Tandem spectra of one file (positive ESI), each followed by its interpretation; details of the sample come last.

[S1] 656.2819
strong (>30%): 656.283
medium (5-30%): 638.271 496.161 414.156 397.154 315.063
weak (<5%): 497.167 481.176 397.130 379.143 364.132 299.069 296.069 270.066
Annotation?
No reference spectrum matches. Candidate ion formulas, none certain: C36H43NNaO9+ 0.16. Neutral losses: H2O to 638.271. RT = 136 s

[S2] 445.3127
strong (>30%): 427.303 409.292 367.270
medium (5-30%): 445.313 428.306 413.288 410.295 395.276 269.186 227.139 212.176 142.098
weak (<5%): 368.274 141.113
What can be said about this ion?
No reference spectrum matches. Formula: undetermined. Neutral losses: H2O to 427.303, 2 H2O to 409.292. RT = 141 s

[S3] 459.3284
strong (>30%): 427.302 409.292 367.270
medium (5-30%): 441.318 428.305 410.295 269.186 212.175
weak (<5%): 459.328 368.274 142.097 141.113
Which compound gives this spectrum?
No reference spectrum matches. Formula: undetermined. Neutral losses: CH4O to 427.302. RT = 158 s

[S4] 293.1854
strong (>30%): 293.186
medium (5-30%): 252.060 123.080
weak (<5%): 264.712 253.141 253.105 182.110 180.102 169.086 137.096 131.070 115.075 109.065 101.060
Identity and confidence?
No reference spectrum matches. Formula: undetermined. RT = 160 s

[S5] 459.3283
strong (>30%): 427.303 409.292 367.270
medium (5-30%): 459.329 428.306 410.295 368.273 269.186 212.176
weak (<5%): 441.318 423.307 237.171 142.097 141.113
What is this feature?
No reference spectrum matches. Formula: undetermined. Neutral losses: CH4O to 427.303. RT = 168 s

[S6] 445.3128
strong (>30%): 427.302 [C20H39N6O4+ (H2O lost)] 409.292 [C20H37N6O3+ (2 H2O lost)] 367.270 [C19H35N4O3+ (CH6N2O2 lost)]
medium (5-30%): 428.306 410.295 269.186 [C14H25N2O3+] 212.176 [C11H22N3O+]
weak (<5%): 445.313 [C20H41N6O5+ (precursor)] 427.248 368.273 237.171 142.097 141.113 [C6H13N4+]
What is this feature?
Tentative composition C20H41N6O5+. This ion alone may not settle the call. Estimated probability 0.88. RT = 172 s

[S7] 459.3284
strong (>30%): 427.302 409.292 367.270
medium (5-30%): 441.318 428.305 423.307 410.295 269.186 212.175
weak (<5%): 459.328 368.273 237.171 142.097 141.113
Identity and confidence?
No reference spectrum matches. Formula: undetermined. Neutral losses: H2O to 441.318, CH4O to 427.302. RT = 173 s

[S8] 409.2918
strong (>30%): 409.292 [C20H37N6O3+ (precursor)]
medium (5-30%): 367.270 [C19H35N4O3+ (CH2N2 lost)] 363.154 212.176 [C11H22N3O+] 141.113 [C6H13N4+]
weak (<5%): 368.274 269.185 [C14H25N2O3+] 262.048 259.108 237.171 [C12H21N4O+] 237.123 [C12H17N2O3+] 195.149 [C11H19N2O+] 166.086 [C9H12NO2+] 120.081 [C8H10N+]
Identity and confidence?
The ion is C20H37N6O3+. Estimated probability 0.96. RT = 176 s.
Candidates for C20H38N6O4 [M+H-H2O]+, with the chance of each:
- leupeptin, CC(=O)NC(CC(C)C)C(=O)NC(CC(C)C)C(=O)NC(C=O)CCCNC(=N)N (29%)
- something else (71%)

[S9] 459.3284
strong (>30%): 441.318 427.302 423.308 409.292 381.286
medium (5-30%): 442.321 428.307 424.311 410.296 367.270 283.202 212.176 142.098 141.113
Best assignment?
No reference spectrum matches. Candidate ion formulas, none certain: C21H43N6O5+ 0.27. Neutral losses: H2O to 441.318, CH4O to 427.302, 2 H2O to 423.308. Small ions: 141.113 C6H13N4+. RT = 179 s

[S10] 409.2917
strong (>30%): 409.292 [C20H37N6O3+ (precursor)]
medium (5-30%): 367.270 [C19H35N4O3+ (CH2N2 lost)] 269.185 [C14H25N2O3+] 212.176 [C11H22N3O+] 141.113 [C6H13N4+]
weak (<5%): 368.273 254.198 [C12H24N5O+] 195.149 [C11H19N2O+] 167.154 [C10H19N2+] 128.107 [C7H14NO+] 125.060 [C7H9O2+] 115.076 [C6H11O2+] 109.065 [C7H9O+] 101.060 [C5H9O2+]
Best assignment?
The ion is C20H37N6O3+. Estimated probability 0.96. RT = 192 s.
Candidates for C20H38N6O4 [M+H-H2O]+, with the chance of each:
- leupeptin, CC(=O)NC(CC(C)C)C(=O)NC(CC(C)C)C(=O)NC(C=O)CCCNC(=N)N (29%)
- something else (71%)

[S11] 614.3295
strong (>30%): 431.240 [C21H31N6O4+]
medium (5-30%): 597.322 596.319 [C30H42N7O6+ (H2O lost)] 432.243 413.229 405.261 237.134
weak (<5%): 396.203
What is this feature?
Tentative composition C30H44N7O7+. Estimated probability 0.53. RT = 231 s

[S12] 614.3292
strong (>30%): 431.240 [C21H31N6O4+]
medium (5-30%): 596.319 [C30H42N7O6+ (H2O lost)] 432.243 405.261 237.134
weak (<5%): 597.322 414.212 413.229 396.203
Annotation?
Tentative composition C30H44N7O7+. Estimated probability 0.53. RT = 240 s

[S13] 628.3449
strong (>30%): 431.240 [C21H31N6O4+]
medium (5-30%): 596.319 [C30H42N7O6+ (CH4O lost)] 432.243 413.229 405.260 396.202 237.134
weak (<5%): 597.322 414.210
Identity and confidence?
Tentative composition C31H46N7O7+. This scan alone may not settle the call. Estimated probability 0.78. RT = 246 s

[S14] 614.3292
strong (>30%): 431.240 [C21H31N6O4+]
medium (5-30%): 597.322 596.319 [C30H42N7O6+ (H2O lost)] 432.243 405.261 237.134
weak (<5%): 414.212 413.229 396.203
Annotation?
Tentative composition C30H44N7O7+. Estimated probability 0.53. RT = 246 s

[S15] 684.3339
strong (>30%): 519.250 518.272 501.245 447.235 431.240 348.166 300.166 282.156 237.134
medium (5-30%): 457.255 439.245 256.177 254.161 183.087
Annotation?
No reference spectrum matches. Formula: undetermined. RT = 250 s

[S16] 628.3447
strong (>30%): 445.255 [C22H33N6O4+] 431.240 [C21H31N6O4+]
medium (5-30%): 610.334 [C31H44N7O6+ (H2O lost)] 596.319 [C30H42N7O6+ (CH4O lost)] 446.258 432.243 419.276 405.261 251.150
weak (<5%): 611.338 427.245 413.229 410.218 150.091
Which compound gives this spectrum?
Tentative composition C31H46N7O7+. Estimated probability 0.83. RT = 251 s

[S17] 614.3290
strong (>30%): 431.240 [C21H31N6O4+]
medium (5-30%): 596.319 [C30H42N7O6+ (H2O lost)] 432.243 413.229 405.260 237.134
weak (<5%): 597.321 414.212 396.203
What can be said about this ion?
Tentative composition C30H44N7O7+. Estimated probability 0.53. RT = 251 s

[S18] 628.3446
strong (>30%): 610.334 [C31H44N7O6+ (H2O lost)] 445.255 [C22H33N6O4+] 431.240 [C21H31N6O4+] 405.261
medium (5-30%): 611.337 446.258 432.243 419.276 413.229 396.203 362.182 [C17H24N5O4+] 237.134
weak (<5%): 406.264 251.150
Best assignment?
Tentative composition C31H46N7O7+. This scan alone may not settle the call. Estimated probability 0.79. RT = 256 s

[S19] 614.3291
strong (>30%): 431.240 [C21H31N6O4+]
medium (5-30%): 597.321 596.319 [C30H42N7O6+ (H2O lost)] 432.243 405.260 237.134
weak (<5%): 413.229 396.203
What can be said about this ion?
Tentative composition C30H44N7O7+. Estimated probability 0.53. RT = 257 s

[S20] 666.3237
strong (>30%): 501.245 [C24H33N6O6+] 300.166 282.156
medium (5-30%): 465.248 457.254 439.245 348.167 274.186 [C11H24N5O3+] 256.177 [C11H22N5O2+] 254.161 237.135 [C11H17N4O2+] 183.087 [C7H11N4O2+] 176.107 [C11H14NO+] 158.096 [C11H12N+]
Best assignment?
C33H44N7O8+; most likely C33H43N7O8 as [M+H]+. No structure assigned. Likely class: Carboxylic acids and derivatives. Estimated probability 0.79. RT = 259 s

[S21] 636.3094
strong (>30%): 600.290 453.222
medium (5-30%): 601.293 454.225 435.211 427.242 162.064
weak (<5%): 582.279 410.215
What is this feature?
Tentative composition C30H46N5O8S+. This scan alone may not settle the call. Estimated probability 0.75. RT = 260 s

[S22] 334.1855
strong (>30%): 169.086 [C9H13O3+] 149.060 [C9H9O2+] 131.070 [C6H11O3+] 123.080 [C8H11O+] 115.075 [C6H11O2+] 113.060 [C6H9O2+] 111.080 [C7H11O+] 109.065 [C7H9O+] 101.060 [C5H9O2+]
medium (5-30%): 293.136 139.075 [C8H11O2+] 137.096 [C9H13O+] 125.060 [C7H9O2+] 111.044 [C6H7O2+]
What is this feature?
C15H28NO7+; most likely C15H24O7 as [M+NH4]+. No structure assigned. This scan alone may not settle the call. Estimated probability 0.79. RT = 260 s

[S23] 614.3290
strong (>30%): 431.240 [C21H31N6O4+]
medium (5-30%): 597.322 596.319 [C30H42N7O6+ (H2O lost)] 432.243 405.261 237.134
weak (<5%): 413.229 396.203
What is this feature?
Tentative composition C30H44N7O7+. Estimated probability 0.53. RT = 262 s

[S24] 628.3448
strong (>30%): 610.334 [C31H44N7O6+ (H2O lost)] 445.255 [C22H33N6O4+] 431.240 [C21H31N6O4+] 405.261
medium (5-30%): 611.337 446.259 432.243 427.245 419.276 251.150
weak (<5%): 413.229 410.218 362.182 [C17H24N5O4+] 237.134
Best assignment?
Tentative composition C31H46N7O7+. This scan alone may not settle the call. Estimated probability 0.82. RT = 267 s

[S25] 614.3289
strong (>30%): 431.240 [C21H31N6O4+]
medium (5-30%): 597.322 596.319 [C30H42N7O6+ (H2O lost)] 432.243 405.261 237.134
weak (<5%): 414.212 413.229 396.203
Best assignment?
Tentative composition C30H44N7O7+. Estimated probability 0.53. RT = 267 s

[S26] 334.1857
strong (>30%): 169.086 [C9H13O3+] 149.060 [C9H9O2+] 131.070 [C6H11O3+] 123.080 [C8H11O+] 115.075 [C6H11O2+] 113.060 [C6H9O2+] 111.080 [C7H11O+] 109.065 [C7H9O+] 101.060 [C5H9O2+]
medium (5-30%): 167.070 [C9H11O3+] 137.096 [C9H13O+] 125.060 [C7H9O2+] 121.065 [C8H9O+] 111.044 [C6H7O2+]
What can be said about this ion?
C15H28NO7+; most likely C15H24O7 as [M+NH4]+. No structure assigned. Estimated probability 0.87. RT = 270 s

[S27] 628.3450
strong (>30%): 445.256 [C22H33N6O4+] 431.240 [C21H31N6O4+]
medium (5-30%): 610.335 [C31H44N7O6+ (H2O lost)] 596.319 [C30H42N7O6+ (CH4O lost)] 446.259 432.243 419.276 413.229 405.261 237.134
weak (<5%): 611.338 597.322 463.266 396.203
Annotation?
Tentative composition C31H46N7O7+. This scan alone may not settle the call. Estimated probability 0.79. RT = 272 s

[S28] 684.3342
strong (>30%): 519.256 [C24H35N6O7+] 501.246 431.240 348.167 300.167 282.156
medium (5-30%): 684.336 [C33H46N7O9+ (precursor)] 493.277 [C23H37N6O6+] 475.267 457.256 447.235 256.177 [C11H22N5O2+] 237.135 183.088 [C7H11N4O2+]
Which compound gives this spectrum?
Tentative composition C33H46N7O9+. This ion alone may not settle the call. Estimated probability 0.74. RT = 274 s

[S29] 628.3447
strong (>30%): 610.334 [C31H44N7O6+ (H2O lost)] 445.255 [C22H33N6O4+] 431.240 [C21H31N6O4+] 405.260
medium (5-30%): 611.337 446.258 432.243 419.276 413.229 237.134
weak (<5%): 406.264 396.203 388.234 362.182 [C17H24N5O4+]
Annotation?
Tentative composition C31H46N7O7+. Estimated probability 0.83. RT = 277 s

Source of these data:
Species: Streptomyces sp.
Mass spectrometer: Q Exactive
Sample metadata: medium: ISP-2 agar; extract: methanol; material: culture extract; method: C18 reversed phase, positive mode DDA, Q Exactive; time: 14 days
Data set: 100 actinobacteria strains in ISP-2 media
